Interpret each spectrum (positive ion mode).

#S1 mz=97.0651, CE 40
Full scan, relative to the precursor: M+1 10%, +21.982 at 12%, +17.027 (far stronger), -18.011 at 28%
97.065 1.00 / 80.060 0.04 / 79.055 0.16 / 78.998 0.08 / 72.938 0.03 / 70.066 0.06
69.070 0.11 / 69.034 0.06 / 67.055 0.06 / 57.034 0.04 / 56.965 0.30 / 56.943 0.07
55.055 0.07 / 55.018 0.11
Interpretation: Mass differences fit H2O to 79.055, CO to 69.070, C2H2O to 55.055, C3H6 to 55.018. Small ions: 79.055 C6H7+, 69.070 C5H9+, 69.034 C4H5O+, 55.018 C3H3O+. RT 154 s.

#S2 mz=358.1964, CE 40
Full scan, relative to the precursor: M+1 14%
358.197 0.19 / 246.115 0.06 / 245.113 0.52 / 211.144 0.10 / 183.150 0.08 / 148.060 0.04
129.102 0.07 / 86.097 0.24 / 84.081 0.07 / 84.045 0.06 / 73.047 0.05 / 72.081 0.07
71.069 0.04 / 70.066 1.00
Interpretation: [M+H]+ of C16H27N3O6; a weak lead is Ile-Pro-Glu, CCC(C)C(N)C(=O)N1CCCC1C(=O)NC(CCC(=O)O)C(=O)O or something close to it. (p = 0.53). RT 157 s.
Annotated peaks: m/z 358.197 C16H28N3O6+ (precursor); m/z 245.113 C10H17N2O5+; m/z 211.144 C11H19N2O2+; m/z 183.150 C10H19N2O+; m/z 148.060 C5H10NO4+; m/z 129.102 C6H13N2O+; m/z 86.097 C5H12N+; m/z 84.081 C5H10N+; m/z 84.045 C4H6NO+; m/z 72.081 C4H10N+; m/z 70.066 C4H8N+
Candidates for C16H27N3O6 [M+H]+, with the chance of each: Ile-Pro-Glu, CCC(C)C(N)C(=O)N1CCCC1C(=O)NC(CCC(=O)O)C(=O)O (0.13); Leu-Pro-Glu, CC(C)CC(N)C(=O)N1CCCC1C(=O)NC(CCC(=O)O)C(=O)O (0.10); other (0.77)

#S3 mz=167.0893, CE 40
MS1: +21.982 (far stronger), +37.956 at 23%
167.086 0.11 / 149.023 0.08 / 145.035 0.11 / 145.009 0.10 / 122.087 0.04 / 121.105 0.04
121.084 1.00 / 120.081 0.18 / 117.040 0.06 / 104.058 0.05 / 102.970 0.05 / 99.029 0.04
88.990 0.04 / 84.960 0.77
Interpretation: The ion is C9H12NO2+. What was isolated is the M+1 isotope of that ion. RT 161 s.

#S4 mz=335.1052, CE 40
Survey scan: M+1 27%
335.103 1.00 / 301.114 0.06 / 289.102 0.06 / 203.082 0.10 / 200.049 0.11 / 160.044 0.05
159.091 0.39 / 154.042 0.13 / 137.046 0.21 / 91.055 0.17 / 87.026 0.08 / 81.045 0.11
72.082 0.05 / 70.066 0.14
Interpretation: Small ions: 91.055 C7H7+, 81.045 C4H5N2+. RT 166 s.

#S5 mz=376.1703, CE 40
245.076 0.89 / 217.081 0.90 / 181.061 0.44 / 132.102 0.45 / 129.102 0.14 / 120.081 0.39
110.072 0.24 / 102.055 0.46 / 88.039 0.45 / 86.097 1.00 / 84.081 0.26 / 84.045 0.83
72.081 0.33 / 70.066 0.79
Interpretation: Likely formula C15H25N3O8 ([M+H]+, ion C15H26N3O8+). Likely class: Polypeptides. (p = 0.96). RT 169 s.
Annotated peaks: m/z 181.061 C8H9N2O3+; m/z 132.102 C6H14NO2+; m/z 129.102 C6H13N2O+; m/z 120.081 C8H10N+; m/z 110.072 C5H8N3+; m/z 102.055 C4H8NO2+; m/z 88.039 C3H6NO2+; m/z 86.097 C5H12N+; m/z 84.081 C5H10N+; m/z 84.045 C4H6NO+; m/z 72.081 C4H10N+; m/z 70.066 C4H8N+
Candidates for C15H25N3O8 [M+H]+, with the chance of each: Asp-Glu-Ile, CCC(C)C(NC(=O)C(CCC(=O)O)NC(=O)C(N)CC(=O)O)C(=O)O (0.12); Asp-Glu-Leu, CC(C)CC(NC(=O)C(CCC(=O)O)NC(=O)C(N)CC(=O)O)C(=O)O (0.10); Glu-Asp-Leu, CC(C)CC(NC(=O)C(CC(=O)O)NC(=O)C(N)CCC(=O)O)C(=O)O (0.03); other (0.75)

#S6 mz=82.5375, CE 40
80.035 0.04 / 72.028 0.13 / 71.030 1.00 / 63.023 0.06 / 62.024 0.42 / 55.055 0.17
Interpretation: Unknown. The spectrum may be mixed. RT 169 s.

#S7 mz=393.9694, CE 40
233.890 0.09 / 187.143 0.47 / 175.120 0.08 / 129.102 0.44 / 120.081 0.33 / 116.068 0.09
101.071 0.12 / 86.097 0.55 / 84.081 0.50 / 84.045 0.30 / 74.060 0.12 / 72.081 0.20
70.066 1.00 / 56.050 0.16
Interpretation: Small ions: 129.102 C6H13N2O+, 120.081 C8H10N+, 101.071 C4H9N2O+, 86.097 C5H12N+, 84.081 C5H10N+, 84.045 C4H6NO+, 74.060 C3H8NO+, 72.081 C4H10N+, 70.066 C4H8N+, 56.050 C3H6N+. RT 170 s.

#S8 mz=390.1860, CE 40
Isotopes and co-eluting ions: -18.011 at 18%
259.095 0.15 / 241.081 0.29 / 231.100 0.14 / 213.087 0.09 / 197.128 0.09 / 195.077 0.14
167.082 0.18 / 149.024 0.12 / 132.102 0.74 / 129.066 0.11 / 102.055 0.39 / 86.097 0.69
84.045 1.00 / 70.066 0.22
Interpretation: [M+H]+ of C16H27N3O8; a weak lead is Glu-Glu-Leu, CC(C)CC(NC(=O)C(CCC(=O)O)NC(=O)C(N)CCC(=O)O)C(=O)O or something close to it. Likely class: Polypeptides. (p = 0.52). RT 173 s.
Annotated peaks: m/z 259.095 C13H13N3O3+•; m/z 241.081 C10H13N2O5+; m/z 213.087 C9H13N2O4+; m/z 197.128 C10H17N2O2+; m/z 195.077 C9H11N2O3+; m/z 167.082 C8H11N2O2+; m/z 149.024 C8H5O3+; m/z 132.102 C6H14NO2+; m/z 129.066 C5H9N2O2+; m/z 102.055 C4H8NO2+; m/z 86.097 C5H12N+; m/z 84.045 C4H6NO+; m/z 70.066 C4H8N+
Candidates for C16H27N3O8 [M+H]+, with the chance of each: Glu-Glu-Leu, CC(C)CC(NC(=O)C(CCC(=O)O)NC(=O)C(N)CCC(=O)O)C(=O)O (0.34); Glu-Glu-Ile, CCC(C)C(NC(=O)C(CCC(=O)O)NC(=O)C(N)CCC(=O)O)C(=O)O (0.10); other (0.56)

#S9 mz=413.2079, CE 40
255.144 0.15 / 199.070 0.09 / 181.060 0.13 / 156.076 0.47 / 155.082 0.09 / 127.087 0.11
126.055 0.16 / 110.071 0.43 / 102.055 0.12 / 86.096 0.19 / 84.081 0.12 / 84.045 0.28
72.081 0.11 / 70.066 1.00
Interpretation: Small ions: 155.082 C7H11N2O2+, 127.087 C6H11N2O+, 126.055 C6H8NO2+, 110.071 C5H8N3+, 102.055 C4H8NO2+, 86.096 C5H12N+, 84.081 C5H10N+, 84.045 C4H6NO+, 72.081 C4H10N+, 70.066 C4H8N+. RT 173 s.

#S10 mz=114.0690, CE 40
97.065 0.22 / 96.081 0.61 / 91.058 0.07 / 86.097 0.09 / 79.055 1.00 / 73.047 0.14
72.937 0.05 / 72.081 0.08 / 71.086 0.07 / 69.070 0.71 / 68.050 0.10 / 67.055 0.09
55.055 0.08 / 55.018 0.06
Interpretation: Small ions: 97.065 C6H9O+, 69.070 C5H9+, 67.055 C5H7+, 55.055 C4H7+, 55.018 C3H3O+. The spectrum may be mixed. RT 180 s.

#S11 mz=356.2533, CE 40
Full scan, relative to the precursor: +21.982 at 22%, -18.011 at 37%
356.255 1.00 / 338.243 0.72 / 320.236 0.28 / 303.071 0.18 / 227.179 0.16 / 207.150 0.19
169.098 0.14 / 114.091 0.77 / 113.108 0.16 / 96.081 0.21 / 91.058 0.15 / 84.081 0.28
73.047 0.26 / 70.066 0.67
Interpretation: Candidate ion formulas, none certain: C18H34N3O4+ (46% of fragment height). The first would be C18H33N3O4 as [M+H]+. Under C18H34N3O4+: peaks explained: 338.243 C18H32N3O3+, 207.150 C12H19N2O+, 114.091 C6H12NO+, 113.108 C6H13N2+, 96.081 C6H10N+, 84.081 C5H10N+, 70.066 C4H8N+. Mass differences fit H2O to 338.243. RT 185 s.

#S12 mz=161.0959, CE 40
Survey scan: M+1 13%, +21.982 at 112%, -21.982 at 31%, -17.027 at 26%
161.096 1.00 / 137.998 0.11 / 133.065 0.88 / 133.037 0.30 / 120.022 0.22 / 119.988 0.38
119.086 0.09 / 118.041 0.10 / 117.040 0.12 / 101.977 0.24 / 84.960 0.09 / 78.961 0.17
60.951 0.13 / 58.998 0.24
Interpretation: Ion formula probably C11H13O+. RT 187 s.

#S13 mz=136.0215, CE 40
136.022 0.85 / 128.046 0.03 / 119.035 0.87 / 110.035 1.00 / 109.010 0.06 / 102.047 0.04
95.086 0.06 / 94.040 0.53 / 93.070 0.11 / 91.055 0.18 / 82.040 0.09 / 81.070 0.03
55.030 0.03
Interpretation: Ion formula probably C7H6NS+. This spectrum alone may not be enough to confirm it. Some main peaks are unassigned, so the spectrum may be mixed. The spectrum may be mixed. RT 187 s.

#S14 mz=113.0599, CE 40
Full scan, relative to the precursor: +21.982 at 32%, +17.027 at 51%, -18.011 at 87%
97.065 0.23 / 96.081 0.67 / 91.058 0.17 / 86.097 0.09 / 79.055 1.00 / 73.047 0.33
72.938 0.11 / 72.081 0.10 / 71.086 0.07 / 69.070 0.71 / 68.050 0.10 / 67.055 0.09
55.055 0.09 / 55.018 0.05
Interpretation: Likely formula C6H8O2 ([M+H]+, ion C6H9O2+). RT 189 s.

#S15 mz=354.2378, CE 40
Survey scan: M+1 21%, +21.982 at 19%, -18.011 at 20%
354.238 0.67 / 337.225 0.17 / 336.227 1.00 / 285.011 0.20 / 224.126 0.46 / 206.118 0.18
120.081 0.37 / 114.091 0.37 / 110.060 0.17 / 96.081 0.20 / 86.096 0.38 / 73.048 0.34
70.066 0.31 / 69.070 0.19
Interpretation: Ion formula probably C18H32N3O4+. RT 192 s.

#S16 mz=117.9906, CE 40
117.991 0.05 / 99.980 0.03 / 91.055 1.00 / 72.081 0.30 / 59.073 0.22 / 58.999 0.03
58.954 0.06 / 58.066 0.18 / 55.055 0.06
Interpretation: No confident match or formula. The spectrum may be mixed. RT 200 s.

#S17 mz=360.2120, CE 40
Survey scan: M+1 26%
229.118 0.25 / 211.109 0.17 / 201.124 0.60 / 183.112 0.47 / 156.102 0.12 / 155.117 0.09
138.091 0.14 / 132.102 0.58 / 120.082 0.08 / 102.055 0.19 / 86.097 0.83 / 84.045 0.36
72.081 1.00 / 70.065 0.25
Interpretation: [M+H]+ of C16H29N3O6; a weak lead is Glu-Val-Leu, CC(C)CC(NC(=O)C(NC(=O)C(N)CCC(=O)O)C(C)C)C(=O)O or something close to it. Likely class: Polypeptides. (p = 0.52). RT 201 s.
Annotated peaks: m/z 211.109 C10H15N2O3+; m/z 201.124 C9H17N2O3+; m/z 183.112 C9H15N2O2+; m/z 156.102 C8H14NO2+; m/z 138.091 C8H12NO+; m/z 132.102 C6H14NO2+; m/z 120.082 C8H10N+; m/z 102.055 C4H8NO2+; m/z 86.097 C5H12N+; m/z 84.045 C4H6NO+; m/z 72.081 C4H10N+; m/z 70.065 C4H8N+
Candidates for C16H29N3O6 [M+H]+, with the chance of each: Glu-Val-Ile, CCC(C)C(NC(=O)C(NC(=O)C(N)CCC(=O)O)C(C)C)C(=O)O (0.30); Glu-Val-Leu, CC(C)CC(NC(=O)C(NC(=O)C(N)CCC(=O)O)C(C)C)C(=O)O (0.10); other (0.60)

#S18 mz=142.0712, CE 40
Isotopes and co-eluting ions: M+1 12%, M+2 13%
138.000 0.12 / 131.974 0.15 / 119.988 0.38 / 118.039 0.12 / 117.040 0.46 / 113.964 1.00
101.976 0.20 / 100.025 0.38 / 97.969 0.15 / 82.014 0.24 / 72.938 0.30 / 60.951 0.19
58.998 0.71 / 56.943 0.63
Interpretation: Mass differences fit C3H6 to 100.025. RT 202 s.

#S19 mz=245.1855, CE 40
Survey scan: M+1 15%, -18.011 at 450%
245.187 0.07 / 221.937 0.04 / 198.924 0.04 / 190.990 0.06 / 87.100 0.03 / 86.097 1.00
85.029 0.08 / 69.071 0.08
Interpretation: [M+H]+ of C12H24N2O3; a weak lead is H-Leu-Ile-OH, CCC(C)C(NC(=O)C(N)CC(C)C)C(=O)O or something close to it. Likely class: Carboxylic acids and derivatives. (p = 0.51). RT 204 s.
Annotated peaks: m/z 245.187 C12H25N2O3+ (precursor); m/z 86.097 C5H12N+; m/z 85.029 C4H5O2+; m/z 69.071 C5H9+
Candidates for C12H24N2O3 [M+H]+, with the chance of each: Isoleucylisoleucine, CCC(C)C(N)C(=O)NC(C(=O)O)C(C)CC (0.06); Leucylleucine, CC(C)CC(N)C(=O)NC(CC(C)C)C(=O)O (0.05); H-Leu-Ile-OH, CCC(C)C(NC(=O)C(N)CC(C)C)C(=O)O (0.05); H-Ile-Leu-OH, CCC(C)C(N)C(=O)NC(CC(C)C)C(=O)O (0.04); other (0.80)

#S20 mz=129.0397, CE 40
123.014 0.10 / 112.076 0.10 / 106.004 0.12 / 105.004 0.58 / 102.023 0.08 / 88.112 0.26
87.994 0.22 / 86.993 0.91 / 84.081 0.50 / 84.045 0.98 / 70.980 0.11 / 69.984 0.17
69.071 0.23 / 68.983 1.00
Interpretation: Reads as magnesium adduct ion (MgC4H9O3+). (p = 0.75) The spectrum may be mixed. RT 206 s.

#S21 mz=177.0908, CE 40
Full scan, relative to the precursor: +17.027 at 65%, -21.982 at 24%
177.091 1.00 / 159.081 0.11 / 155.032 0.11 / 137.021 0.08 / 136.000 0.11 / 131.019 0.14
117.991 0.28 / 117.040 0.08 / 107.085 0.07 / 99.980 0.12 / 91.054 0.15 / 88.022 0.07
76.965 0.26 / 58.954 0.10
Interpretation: The ion is C11H13O2+. This ion alone may not settle the call. RT 207 s.

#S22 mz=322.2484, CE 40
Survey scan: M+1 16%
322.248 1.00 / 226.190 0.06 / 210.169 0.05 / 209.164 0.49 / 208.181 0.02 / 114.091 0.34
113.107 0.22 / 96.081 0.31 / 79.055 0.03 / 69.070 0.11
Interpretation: Ion formula probably C18H32N3O2+. (p = 0.83). RT 212 s.
Annotated peaks: m/z 322.248 C18H32N3O2+ (precursor); m/z 209.164 C12H21N2O+; m/z 114.091 C6H12NO+; m/z 113.107 C6H13N2+; m/z 96.081 C6H10N+; m/z 79.055 C6H7+; m/z 69.070 C5H9+

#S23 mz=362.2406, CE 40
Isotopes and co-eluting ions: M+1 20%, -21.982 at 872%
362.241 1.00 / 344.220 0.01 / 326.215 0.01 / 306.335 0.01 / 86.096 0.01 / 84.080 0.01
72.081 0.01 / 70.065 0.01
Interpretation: [M+Na]+ of C18H33N3O3, probably O=C1CCCCCNC(=O)CCCCCNC(=O)CCCCCN1. This ion alone may not settle the call. (p = 0.70). RT 217 s.
Annotated peaks: m/z 362.241 C18H33N3NaO3+ (precursor); m/z 86.096 C5H12N+; m/z 84.080 C5H10N+; m/z 72.081 C4H10N+; m/z 70.065 C4H8N+

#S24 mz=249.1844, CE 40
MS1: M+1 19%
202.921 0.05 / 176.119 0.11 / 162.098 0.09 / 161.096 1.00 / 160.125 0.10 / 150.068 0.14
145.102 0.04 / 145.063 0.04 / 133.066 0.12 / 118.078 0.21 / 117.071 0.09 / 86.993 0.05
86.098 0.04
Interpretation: Likely formula C16H24O2 ([M+H]+, ion C16H25O2+). (p = 0.76). RT 222 s.
Annotated peaks: m/z 176.119 C12H16O+•; m/z 161.096 C11H13O+ (loss of C5H12O); m/z 160.125 C12H16+•; m/z 150.068 C9H10O2+•; m/z 133.066 C9H9O+; m/z 118.078 C9H10+•

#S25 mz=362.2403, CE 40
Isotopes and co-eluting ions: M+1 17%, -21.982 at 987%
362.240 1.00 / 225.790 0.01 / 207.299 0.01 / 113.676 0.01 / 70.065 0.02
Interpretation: The ion is C18H33N3NaO3+. This ion alone may not settle the call. RT 224 s.

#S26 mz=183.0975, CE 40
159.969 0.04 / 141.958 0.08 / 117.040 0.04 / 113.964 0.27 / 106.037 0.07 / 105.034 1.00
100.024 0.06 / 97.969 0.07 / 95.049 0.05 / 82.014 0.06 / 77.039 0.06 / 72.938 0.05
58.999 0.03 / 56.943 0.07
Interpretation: Not annotated. The spectrum may be mixed. RT 229 s.

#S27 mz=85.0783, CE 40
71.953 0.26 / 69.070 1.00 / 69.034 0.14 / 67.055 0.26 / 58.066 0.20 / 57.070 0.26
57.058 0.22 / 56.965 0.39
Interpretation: Small ions: 57.070 C4H9+. The spectrum may be mixed. RT 231 s.

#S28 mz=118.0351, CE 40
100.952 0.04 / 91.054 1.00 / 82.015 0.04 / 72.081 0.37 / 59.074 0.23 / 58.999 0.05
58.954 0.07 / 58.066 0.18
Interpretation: No annotation. The spectrum may be mixed. RT 231 s.

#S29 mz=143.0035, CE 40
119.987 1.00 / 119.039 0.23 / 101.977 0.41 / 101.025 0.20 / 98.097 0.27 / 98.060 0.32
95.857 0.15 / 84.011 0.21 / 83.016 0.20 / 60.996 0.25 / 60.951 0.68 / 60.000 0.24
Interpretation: No confident match or formula. The spectrum may be mixed. RT 233 s.

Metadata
Source: Homo sapiens
Acquired on: Thermo Q Exactive HF-X Orbitrap
Strain: SNU-668 Erastin-resistant
Method: positive ion mode
Material: gastric cancer cells
Genotype: ESRP1 knockdown (shRNA)
Run details: sample source: siESRP1_2; treatment: Knockout
Title: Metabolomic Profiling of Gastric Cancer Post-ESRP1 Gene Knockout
